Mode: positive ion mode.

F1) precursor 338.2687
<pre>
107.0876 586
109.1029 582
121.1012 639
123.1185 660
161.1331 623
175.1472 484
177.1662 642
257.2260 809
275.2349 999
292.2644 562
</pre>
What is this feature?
Composition C20H36NO3+; not identified further. tR 309 s.

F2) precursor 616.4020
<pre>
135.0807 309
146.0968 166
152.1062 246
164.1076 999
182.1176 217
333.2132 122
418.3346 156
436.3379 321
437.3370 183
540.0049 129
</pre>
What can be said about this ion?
Fragments with one fitting formula: 164.1076 C10H14NO+, 146.0968 C10H12N+. No formula scored well. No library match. tR 355 s.

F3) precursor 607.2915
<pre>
109.1060 28
267.2683 31
277.2169 49 C18H29O2+
352.3970 24
460.2235 26 C27H30N3O4+ (C9H9NO lost)
461.2368 50
547.2711 342 C34H35N4O3+ (C2H4O2 lost)
548.2760 120
579.2963 24 C35H39N4O4+ (CO lost)
607.2943 999 precursor
</pre>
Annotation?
Best ion formula, uncertain: C36H39N4O5+. tR 491 s.

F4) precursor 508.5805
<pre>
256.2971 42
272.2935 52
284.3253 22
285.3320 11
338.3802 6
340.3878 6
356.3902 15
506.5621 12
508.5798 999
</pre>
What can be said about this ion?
Ion C35H74N+, likely [M]+ of C35H74N; structure open. tR 642 s.

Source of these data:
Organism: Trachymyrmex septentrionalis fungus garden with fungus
Acquired on: maXis
Extract: dichloromethane-methanol 2:1
Material: fungus garden
Method: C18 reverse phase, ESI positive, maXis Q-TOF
Strain: JKS1884
Project: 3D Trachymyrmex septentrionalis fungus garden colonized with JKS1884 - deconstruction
